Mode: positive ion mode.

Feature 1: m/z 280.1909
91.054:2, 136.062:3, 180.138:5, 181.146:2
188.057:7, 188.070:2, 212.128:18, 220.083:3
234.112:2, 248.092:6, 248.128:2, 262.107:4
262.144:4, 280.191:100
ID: Tentative composition C16H26NO3+. This scan alone may not settle the call. Observed at 3.0 min.

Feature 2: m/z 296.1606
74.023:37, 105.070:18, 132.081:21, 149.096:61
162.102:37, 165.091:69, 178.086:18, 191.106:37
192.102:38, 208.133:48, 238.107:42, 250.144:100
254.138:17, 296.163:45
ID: Tentative composition C14H22N3O4+. Estimated probability 0.52. Observed at 3.0 min.
Annotated peaks: 74.023 C2H4NO2+ | 105.070 C8H9+ | 132.081 C9H10N+ | 149.096 C10H13O+ | 162.102 C9H12N3+ | 165.091 C10H13O2+ | 178.086 C10H12NO2+ | 191.106 C12H15O2+ | 192.102 C11H14NO2+ | 208.133 C12H18NO2+ loss of C2H4N2O2 | 238.107 C12H16NO4+ loss of C2H6N2 | 254.138 C13H20NO4+ loss of CH2N2 | 296.163 precursor

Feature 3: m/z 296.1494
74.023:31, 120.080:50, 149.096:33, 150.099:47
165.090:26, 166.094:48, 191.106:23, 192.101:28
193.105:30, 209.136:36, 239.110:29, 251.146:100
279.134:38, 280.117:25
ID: Composition C15H22NO5+; not identified further. This scan alone may not settle the call. Much of the strong signal is not assigned to this ion. Observed at 3.0 min.

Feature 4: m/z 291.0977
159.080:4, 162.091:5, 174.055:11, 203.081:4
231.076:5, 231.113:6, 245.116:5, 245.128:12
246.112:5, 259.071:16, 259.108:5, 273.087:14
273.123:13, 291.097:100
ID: Tentative composition C14H15N2O5+. Possibly formed in the source. Estimated probability 0.83. Observed at 3.0 min.
Annotated peaks: 159.080 C11H11O+ | 162.091 C10H12NO+ | 174.055 C10H8NO2+ | 203.081 C11H11N2O2+ loss of C3H4O3 | 231.076 C12H11N2O3+ loss of C2H4O2 | 259.071 C13H11N2O4+ loss of CH4O | 273.087 C14H13N2O4+ loss of H2O | 291.097 precursor

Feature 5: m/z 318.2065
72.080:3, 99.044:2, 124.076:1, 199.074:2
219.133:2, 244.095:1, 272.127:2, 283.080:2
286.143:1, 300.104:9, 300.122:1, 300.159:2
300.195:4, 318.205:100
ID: Tentative composition C19H28NO3+. This scan alone may not settle the call. Observed at 3.1 min.

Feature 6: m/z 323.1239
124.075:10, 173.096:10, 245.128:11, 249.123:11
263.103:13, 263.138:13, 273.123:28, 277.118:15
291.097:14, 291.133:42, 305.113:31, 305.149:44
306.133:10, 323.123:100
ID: Tentative composition C15H19N2O6+. Estimated probability 0.76. Observed at 3.1 min.
Annotated peaks: 124.075 C7H10NO+ | 173.096 C12H13O+ | 245.128 C14H17N2O2+ loss of CH2O4 | 249.123 C13H17N2O3+ loss of C2H2O3 | 263.103 C13H15N2O4+ loss of C2H4O2 | 277.118 C14H17N2O4+ loss of CH2O2 | 291.097 C14H15N2O5+ loss of CH4O | 305.113 C15H17N2O5+ loss of H2O | 323.123 precursor

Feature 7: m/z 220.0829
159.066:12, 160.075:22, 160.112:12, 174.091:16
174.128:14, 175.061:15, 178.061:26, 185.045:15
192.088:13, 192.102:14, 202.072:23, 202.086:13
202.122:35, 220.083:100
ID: Composition C9H10N5O2+; not identified further. Observed at 3.1 min.

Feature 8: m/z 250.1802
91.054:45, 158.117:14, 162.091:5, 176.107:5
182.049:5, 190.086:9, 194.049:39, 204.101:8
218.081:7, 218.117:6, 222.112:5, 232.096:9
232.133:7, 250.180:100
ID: Composition C15H24NO2+; not identified further. Observed at 3.1 min.

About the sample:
Mass spectrometer: Orbitrap Fusion Lumos
Preparation in this study: Solid-phase extracted (PPL) marine DOM and algal extracts, reversed-phase LC-MS/MS in positive mode on Orbitrap Fusion Lumos.
Study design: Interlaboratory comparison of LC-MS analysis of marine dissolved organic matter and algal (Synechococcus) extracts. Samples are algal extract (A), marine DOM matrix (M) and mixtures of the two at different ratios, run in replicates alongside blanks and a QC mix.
Material: marine dissolved organic matter
Method: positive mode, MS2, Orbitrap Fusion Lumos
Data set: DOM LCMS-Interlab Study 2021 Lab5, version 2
